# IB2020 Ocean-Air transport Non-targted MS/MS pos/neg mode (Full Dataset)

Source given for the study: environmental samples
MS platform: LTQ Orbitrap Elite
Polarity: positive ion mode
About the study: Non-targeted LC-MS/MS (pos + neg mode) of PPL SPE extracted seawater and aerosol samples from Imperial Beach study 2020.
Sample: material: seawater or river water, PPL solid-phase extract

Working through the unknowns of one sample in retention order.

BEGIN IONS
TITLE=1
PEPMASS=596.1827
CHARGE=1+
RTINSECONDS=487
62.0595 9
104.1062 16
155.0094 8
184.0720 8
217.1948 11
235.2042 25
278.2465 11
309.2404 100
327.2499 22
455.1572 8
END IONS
Small ions: 104.1062 C5H14NO+, 62.0595 C2H8NO+. Often a marker: 104.1062 (choline); isomers are possible.

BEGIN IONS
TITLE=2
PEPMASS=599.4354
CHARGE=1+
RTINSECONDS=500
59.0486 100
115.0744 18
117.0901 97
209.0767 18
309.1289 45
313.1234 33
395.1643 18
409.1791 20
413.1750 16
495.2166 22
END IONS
Likely PPG (10), CC(O)COC(C)COC(C)COC(C)COC(C)COC(C)COC(C)COC(C)COC(C)COC(C)CO or a close isomer (C30H62O11, [M+H]+). Class: Organooxygen compounds.
Chance of each structure for C30H62O11 [M+H]+: PPG (10), CC(O)COC(C)COC(C)COC(C)COC(C)COC(C)COC(C)COC(C)COC(C)COC(C)CO, p=33%; something else, p=67%

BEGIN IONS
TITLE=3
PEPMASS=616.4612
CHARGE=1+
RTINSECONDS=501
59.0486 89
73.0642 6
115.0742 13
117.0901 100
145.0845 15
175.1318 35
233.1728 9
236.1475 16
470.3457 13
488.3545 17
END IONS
[M+NH4]+ of C30H62O11, probably PPG (10), CC(O)COC(C)COC(C)COC(C)COC(C)COC(C)COC(C)COC(C)COC(C)COC(C)CO. Class: Organooxygen compounds.
Chance of each structure for C30H62O11 [M+NH4]+: PPG (10), CC(O)COC(C)COC(C)COC(C)COC(C)COC(C)COC(C)COC(C)COC(C)COC(C)CO, p=86%; CC(O)COC(C)COC(C)COC(C)COC(C)COCC(C)OCC(C)OCC(C)OCC(C)OCC(C)O, p=4%; something else, p=10%

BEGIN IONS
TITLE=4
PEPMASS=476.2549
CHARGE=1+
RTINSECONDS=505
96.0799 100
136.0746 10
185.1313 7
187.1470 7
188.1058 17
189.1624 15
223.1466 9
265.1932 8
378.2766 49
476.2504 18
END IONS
Losses from the precursor: H3PO4 to 378.2766. Small ions: 136.0746 C8H10NO+, 96.0799 C6H10N+. Ranked ion formulas (unconfirmed): C26H39NO5P+ (97% of fragment height).

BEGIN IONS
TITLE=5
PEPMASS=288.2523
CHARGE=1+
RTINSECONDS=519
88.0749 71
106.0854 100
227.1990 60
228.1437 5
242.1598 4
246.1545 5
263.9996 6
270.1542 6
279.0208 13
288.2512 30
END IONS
Tentatively Lauryl diethanolamide, CCCCCCCCCCCC(=O)N(CCO)CCO or a related isomer (C16H33NO3, [M+H]+). A better scan would help confirm this.
Chance of each structure for C16H33NO3 [M+H]+: Lauryl diethanolamide, CCCCCCCCCCCC(=O)N(CCO)CCO, p=54%; 2-(2-aminoethoxy)ethyl dodecanoate, CCCCCCCCCCCC(=O)OCCOCCN, p=3%; something else, p=43%

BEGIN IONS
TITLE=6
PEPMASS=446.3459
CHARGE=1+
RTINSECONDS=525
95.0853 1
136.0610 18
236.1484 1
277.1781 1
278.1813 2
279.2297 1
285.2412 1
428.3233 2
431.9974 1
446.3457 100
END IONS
Composition C24H48NO6+; not identified further. A better scan would help confirm this.

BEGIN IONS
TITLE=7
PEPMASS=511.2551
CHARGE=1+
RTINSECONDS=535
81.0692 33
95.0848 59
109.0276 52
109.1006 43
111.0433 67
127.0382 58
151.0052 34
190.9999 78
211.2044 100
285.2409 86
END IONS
Tentatively the lipid SQMG 14:0 (C23H44O11S, [M+H-H2O]+).

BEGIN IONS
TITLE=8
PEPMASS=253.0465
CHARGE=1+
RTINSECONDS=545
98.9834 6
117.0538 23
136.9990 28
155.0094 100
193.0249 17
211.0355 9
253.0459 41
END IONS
Losses from the precursor: C2H4O2 to 193.0249. Small ions: 117.0538 C5H9O3+. Ranked ion formulas (unconfirmed): C8H14O7P+ (83% of fragment height); C13H10NaO4+ (86% of fragment height); C10H14KO5+ (83% of fragment height). The first would be C8H13O7P as [M+H]+.

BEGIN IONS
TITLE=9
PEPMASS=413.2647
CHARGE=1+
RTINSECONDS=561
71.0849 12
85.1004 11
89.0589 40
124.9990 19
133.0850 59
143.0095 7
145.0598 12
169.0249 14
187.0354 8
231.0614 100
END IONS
Tentatively 2-[2-(2-tridecoxyethoxy)ethoxy]ethyl dihydrogen phosphate, CCCCCCCCCCCCCOCCOCCOCCOP(=O)(O)O or a related isomer (C19H41O7P, [M+H]+). Class: Organic phosphoric acids and derivatives.
Chance of each structure for C19H41O7P [M+H]+: 2-[2-(2-tridecoxyethoxy)ethoxy]ethyl dihydrogen phosphate, CCCCCCCCCCCCCOCCOCCOCCOP(=O)(O)O, p=37%; CC(C)CCCCCCCCCCOCCOCCOCCOP(=O)(O)O, p=23%; CCCCCCCCCCCCCOP(=O)(O)OCCOCCOCCO, p=3%; something else, p=37%

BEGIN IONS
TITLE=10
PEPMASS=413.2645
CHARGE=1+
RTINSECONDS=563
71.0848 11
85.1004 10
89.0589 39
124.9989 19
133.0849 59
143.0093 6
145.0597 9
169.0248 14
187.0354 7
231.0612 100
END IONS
Tentatively 2-[2-(2-tridecoxyethoxy)ethoxy]ethyl dihydrogen phosphate, CCCCCCCCCCCCCOCCOCCOCCOP(=O)(O)O or a related isomer (C19H41O7P, [M+H]+). Class: Organic phosphoric acids and derivatives.
Chance of each structure for C19H41O7P [M+H]+: 2-[2-(2-tridecoxyethoxy)ethoxy]ethyl dihydrogen phosphate, CCCCCCCCCCCCCOCCOCCOCCOP(=O)(O)O, p=37%; CC(C)CCCCCCCCCCOCCOCCOCCOP(=O)(O)O, p=23%; CCCCCCCCCCCCCOP(=O)(O)OCCOCCOCCO, p=3%; something else, p=37%

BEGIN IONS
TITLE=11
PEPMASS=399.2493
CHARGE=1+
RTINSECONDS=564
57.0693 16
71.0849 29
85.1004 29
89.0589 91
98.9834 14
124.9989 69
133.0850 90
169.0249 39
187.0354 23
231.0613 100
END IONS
Tentatively 2-[2-(2-dodecoxyethoxy)ethoxy]ethyl dihydrogen phosphate, CCCCCCCCCCCCOCCOCCOCCOP(=O)(O)O or a related isomer (C18H39O7P, [M+H]+). Class: Organic phosphoric acids and derivatives.
Chance of each structure for C18H39O7P [M+H]+: 2-[2-(2-dodecoxyethoxy)ethoxy]ethyl dihydrogen phosphate, CCCCCCCCCCCCOCCOCCOCCOP(=O)(O)O, p=39%; something else, p=61%

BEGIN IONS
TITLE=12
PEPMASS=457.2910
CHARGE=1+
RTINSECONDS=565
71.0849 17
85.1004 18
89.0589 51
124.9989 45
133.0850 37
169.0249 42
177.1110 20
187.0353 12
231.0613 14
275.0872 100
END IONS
Tentatively CCCCCCCCCCCCCOCCOCCOCCOCCOP(=O)(O)O or a related isomer (C21H45O8P, [M+H]+). Class: Organic phosphoric acids and derivatives.
Chance of each structure for C21H45O8P [M+H]+: CCCCCCCCCCCCCOCCOCCOCCOCCOP(=O)(O)O, p=32%; CC(C)CCCCCCCCCCOCCOCCOCCOCCOP(=O)(O)O (in silico), p=3%; something else, p=65%

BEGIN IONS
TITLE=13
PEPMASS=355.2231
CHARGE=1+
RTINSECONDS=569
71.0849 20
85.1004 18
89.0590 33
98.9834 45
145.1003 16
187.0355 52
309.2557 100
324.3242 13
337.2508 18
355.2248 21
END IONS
Ion formula probably C16H36O6P+.
Chance of each structure for C16H35O6P [M+H]+: 2-(2-dodecoxyethoxy)ethyl dihydrogen phosphate, CCCCCCCCCCCCOCCOCCOP(=O)(O)O, p=9%; CCCCCCCCCCCCOP(=O)(O)OCCOCCO (in silico), p=7%; something else, p=84%

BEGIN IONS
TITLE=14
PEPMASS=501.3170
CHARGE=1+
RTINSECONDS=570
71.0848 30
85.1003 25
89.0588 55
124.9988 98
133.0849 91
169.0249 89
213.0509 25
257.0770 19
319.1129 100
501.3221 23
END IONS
Tentatively CCCCCCCCCCCCCOCCOCCOCCOCCOCCOP(=O)(O)O or a related isomer (C23H49O9P, [M+H]+). Class: Organic phosphoric acids and derivatives.
Chance of each structure for C23H49O9P [M+H]+: CCCCCCCCCCCCCOCCOCCOCCOCCOCCOP(=O)(O)O, p=21%; something else, p=79%

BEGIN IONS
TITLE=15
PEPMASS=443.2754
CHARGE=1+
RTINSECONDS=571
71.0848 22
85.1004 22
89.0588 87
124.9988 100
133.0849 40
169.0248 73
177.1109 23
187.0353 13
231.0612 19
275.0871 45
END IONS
Tentatively CCCCCCCCCCCCOCCOCCOCCOCCOP(=O)(O)O or a related isomer (C20H43O8P, [M+H]+). Class: Organic phosphoric acids and derivatives.
Chance of each structure for C20H43O8P [M+H]+: CCCCCCCCCCCCOCCOCCOCCOCCOP(=O)(O)O, p=65%; something else, p=35%

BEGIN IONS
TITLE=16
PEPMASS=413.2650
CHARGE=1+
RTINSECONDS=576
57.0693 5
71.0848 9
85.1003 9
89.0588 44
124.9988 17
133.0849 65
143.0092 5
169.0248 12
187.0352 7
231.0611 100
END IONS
Tentatively 2-[2-(2-tridecoxyethoxy)ethoxy]ethyl dihydrogen phosphate, CCCCCCCCCCCCCOCCOCCOCCOP(=O)(O)O or a related isomer (C19H41O7P, [M+H]+). Class: Organic phosphoric acids and derivatives.
Chance of each structure for C19H41O7P [M+H]+: 2-[2-(2-tridecoxyethoxy)ethoxy]ethyl dihydrogen phosphate, CCCCCCCCCCCCCOCCOCCOCCOP(=O)(O)O, p=37%; CC(C)CCCCCCCCCCOCCOCCOCCOP(=O)(O)O, p=23%; CCCCCCCCCCCCCOP(=O)(O)OCCOCCOCCO, p=3%; something else, p=37%

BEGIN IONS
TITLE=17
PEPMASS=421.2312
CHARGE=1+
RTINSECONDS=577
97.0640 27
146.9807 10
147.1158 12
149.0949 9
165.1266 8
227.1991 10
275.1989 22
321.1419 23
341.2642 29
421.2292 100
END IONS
Losses from the precursor: HPO3 to 341.2642. Likely Tri(butoxyethyl)phosphate, CCCCOCCOP(=O)(OCCOCCCC)OCCOCCCC or a close isomer (C18H39O7P, [M+Na]+).
Chance of each structure for C18H39O7P [M+Na]+: Tri(butoxyethyl)phosphate, CCCCOCCOP(=O)(OCCOCCCC)OCCOCCCC, p=30%; tris(6-hydroxyhexyl) phosphate, O=P(OCCCCCCO)(OCCCCCCO)OCCCCCCO, p=14%; tris[2-(2-methylpropoxy)ethyl] phosphate, CC(C)COCCOP(=O)(OCCOCC(C)C)OCCOCC(C)C, p=5%; something else, p=51%

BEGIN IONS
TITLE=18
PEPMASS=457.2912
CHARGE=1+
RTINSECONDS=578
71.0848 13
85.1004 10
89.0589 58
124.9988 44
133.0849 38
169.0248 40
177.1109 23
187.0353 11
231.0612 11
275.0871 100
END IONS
Tentatively CCCCCCCCCCCCCOCCOCCOCCOCCOP(=O)(O)O or a related isomer (C21H45O8P, [M+H]+). Class: Organic phosphoric acids and derivatives.
Chance of each structure for C21H45O8P [M+H]+: CCCCCCCCCCCCCOCCOCCOCCOCCOP(=O)(O)O, p=32%; CC(C)CCCCCCCCCCOCCOCCOCCOCCOP(=O)(O)O (in silico), p=3%; something else, p=65%

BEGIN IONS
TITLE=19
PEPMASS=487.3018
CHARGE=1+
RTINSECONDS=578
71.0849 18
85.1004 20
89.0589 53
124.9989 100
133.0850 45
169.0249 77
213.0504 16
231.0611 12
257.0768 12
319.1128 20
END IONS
Tentatively CCCCCCCCCCCCOCCOCCOCCOCCOCCOP(=O)(O)O or a related isomer (C22H47O9P, [M+H]+). Class: Organic phosphoric acids and derivatives.
Chance of each structure for C22H47O9P [M+H]+: CCCCCCCCCCCCOCCOCCOCCOCCOCCOP(=O)(O)O, p=66%; something else, p=34%

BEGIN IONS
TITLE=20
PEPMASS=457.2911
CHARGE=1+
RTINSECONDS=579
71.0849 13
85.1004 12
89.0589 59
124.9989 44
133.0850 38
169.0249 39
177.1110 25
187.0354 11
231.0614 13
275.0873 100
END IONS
Tentatively CCCCCCCCCCCCCOCCOCCOCCOCCOP(=O)(O)O or a related isomer (C21H45O8P, [M+H]+). Class: Organic phosphoric acids and derivatives.
Chance of each structure for C21H45O8P [M+H]+: CCCCCCCCCCCCCOCCOCCOCCOCCOP(=O)(O)O, p=32%; CC(C)CCCCCCCCCCOCCOCCOCCOCCOP(=O)(O)O (in silico), p=3%; something else, p=65%

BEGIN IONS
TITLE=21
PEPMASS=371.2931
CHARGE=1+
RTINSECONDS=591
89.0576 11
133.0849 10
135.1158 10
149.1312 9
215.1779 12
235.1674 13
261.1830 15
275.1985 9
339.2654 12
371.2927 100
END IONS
Losses from the precursor: CH4O to 339.2654. Likely Methyl Deoxycholate, COC(=O)CCC(C)C1CCC2C3CCC4CC(O)CCC4(C)C3CC(O)C12C or a close isomer (C25H42O4, [M+H-2H2O]+). Class: Steroids and steroid derivatives.
Chance of each structure for C25H42O4 [M+H-2H2O]+: Methyl Deoxycholate, COC(=O)CCC(C)C1CCC2C3CCC4CC(O)CCC4(C)C3CC(O)C12C, p=22%; something else, p=78%

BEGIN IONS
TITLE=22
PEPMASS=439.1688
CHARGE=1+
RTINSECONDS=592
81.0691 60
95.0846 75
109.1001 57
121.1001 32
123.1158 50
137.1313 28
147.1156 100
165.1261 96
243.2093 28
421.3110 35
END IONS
Small ions: 165.1261 C11H17O+, 147.1156 C11H15+, 109.1001 C8H13+, 95.0846 C7H11+, 81.0691 C6H9+. Ranked ion formulas (unconfirmed): C23H32ClO4S+ (91% of fragment height).

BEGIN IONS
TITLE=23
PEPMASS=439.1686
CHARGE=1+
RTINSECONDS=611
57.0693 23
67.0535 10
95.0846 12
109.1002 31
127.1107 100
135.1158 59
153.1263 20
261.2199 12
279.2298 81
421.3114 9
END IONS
Small ions: 153.1263 C10H17O+, 135.1158 C10H15+, 127.1107 C8H15O+, 109.1002 C8H13+, 57.0693 C4H9+.

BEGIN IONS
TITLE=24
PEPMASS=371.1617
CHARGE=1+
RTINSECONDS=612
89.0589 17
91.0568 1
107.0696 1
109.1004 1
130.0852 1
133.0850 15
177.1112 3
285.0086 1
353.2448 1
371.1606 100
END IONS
Likely siloxane background ion. A better scan would help confirm this.

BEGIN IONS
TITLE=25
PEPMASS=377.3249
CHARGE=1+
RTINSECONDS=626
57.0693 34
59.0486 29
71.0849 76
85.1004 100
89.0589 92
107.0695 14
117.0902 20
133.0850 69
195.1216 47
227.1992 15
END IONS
Tentatively 2-[2-[2-(2-tridecoxyethoxy)ethoxy]ethoxy]ethanol, CCCCCCCCCCCCCOCCOCCOCCOCCO or a related isomer (C21H44O5, [M+H]+). Class: Organooxygen compounds.
Chance of each structure for C21H44O5 [M+H]+: 2-[2-[2-(2-tridecoxyethoxy)ethoxy]ethoxy]ethanol, CCCCCCCCCCCCCOCCOCCOCCOCCO, p=35%; something else, p=65%

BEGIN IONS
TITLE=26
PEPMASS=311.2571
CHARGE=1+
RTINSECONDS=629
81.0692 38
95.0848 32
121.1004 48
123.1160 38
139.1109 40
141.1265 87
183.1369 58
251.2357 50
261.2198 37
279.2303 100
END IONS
Losses from the precursor: CH4O to 279.2303, C2H4O2 to 251.2357. C19H35O3+; most likely C19H34O3 as [M+H]+. No structure assigned.

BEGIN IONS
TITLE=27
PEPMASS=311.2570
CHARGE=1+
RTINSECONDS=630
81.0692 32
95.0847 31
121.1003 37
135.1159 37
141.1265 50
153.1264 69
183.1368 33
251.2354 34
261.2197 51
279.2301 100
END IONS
Losses from the precursor: CH4O to 279.2301, C2H4O2 to 251.2354. C19H35O3+; most likely C19H34O3 as [M+H]+. No structure assigned.

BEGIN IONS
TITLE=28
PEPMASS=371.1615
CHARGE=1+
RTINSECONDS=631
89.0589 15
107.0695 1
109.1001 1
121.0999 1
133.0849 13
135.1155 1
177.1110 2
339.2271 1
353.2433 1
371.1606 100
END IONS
Likely siloxane background ion. A better scan would help confirm this.

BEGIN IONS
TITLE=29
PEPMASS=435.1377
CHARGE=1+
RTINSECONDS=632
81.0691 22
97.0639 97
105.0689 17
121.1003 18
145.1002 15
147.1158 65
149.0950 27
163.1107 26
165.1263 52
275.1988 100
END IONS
Small ions: 165.1263 C11H17O+, 163.1107 C11H15O+, 149.0950 C10H13O+, 147.1158 C11H15+, 97.0639 C6H9O+.

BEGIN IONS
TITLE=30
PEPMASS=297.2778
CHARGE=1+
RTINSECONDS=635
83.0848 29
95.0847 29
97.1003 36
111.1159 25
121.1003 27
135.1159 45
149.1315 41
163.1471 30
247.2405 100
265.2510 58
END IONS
Losses from the precursor: CH4O to 265.2510. C19H37O2+; most likely C19H36O2 as [M+H]+. No structure assigned. Class: Fatty Acyls.

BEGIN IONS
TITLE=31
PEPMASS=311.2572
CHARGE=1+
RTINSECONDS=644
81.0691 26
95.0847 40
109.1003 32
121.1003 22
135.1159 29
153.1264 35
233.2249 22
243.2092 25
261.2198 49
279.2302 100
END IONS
Losses from the precursor: CH4O to 279.2302. Tentatively the lipid FA 18:2;O methyl ester (C19H34O3, [M+H]+).

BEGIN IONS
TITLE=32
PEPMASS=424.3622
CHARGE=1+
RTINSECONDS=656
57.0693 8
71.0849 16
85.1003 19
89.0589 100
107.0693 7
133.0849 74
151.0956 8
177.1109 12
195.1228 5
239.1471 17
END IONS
Tentatively Laureth-5, CCCCCCCCCCCCOCCOCCOCCOCCOCCO or a related isomer (C22H46O6, [M+NH4]+). Class: Organooxygen compounds.
Chance of each structure for C22H46O6 [M+NH4]+: Laureth-5, CCCCCCCCCCCCOCCOCCOCCOCCOCCO, p=68%; CCCCCC(C)CCCCCOCCOCCOCCOCCOCCO, p=7%; CCCCCCCCC(C)CCOCCOCCOCCOCCOCCO, p=6%; CCCCCCC(C)CCCCOCCOCCOCCOCCOCCO, p=3%; something else, p=16%

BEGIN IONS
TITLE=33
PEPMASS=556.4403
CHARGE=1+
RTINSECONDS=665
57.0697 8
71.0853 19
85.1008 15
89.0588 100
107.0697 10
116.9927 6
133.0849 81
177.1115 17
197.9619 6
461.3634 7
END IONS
Tentatively Octaethylene glycol monododecyl ether, CCCCCCCCCCCCOCCOCCOCCOCCOCCOCCOCCOCCO or a related isomer (C28H58O9, [M+NH4]+). Class: Organooxygen compounds.
Chance of each structure for C28H58O9 [M+NH4]+: Octaethylene glycol monododecyl ether, CCCCCCCCCCCCOCCOCCOCCOCCOCCOCCOCCOCCO, p=67%; something else, p=33%

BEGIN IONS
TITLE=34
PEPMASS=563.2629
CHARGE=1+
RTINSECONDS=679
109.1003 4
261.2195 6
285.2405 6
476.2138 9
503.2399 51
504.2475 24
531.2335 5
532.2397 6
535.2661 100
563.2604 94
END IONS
Losses from the precursor: CO to 535.2661, C2H4O2 to 503.2399.
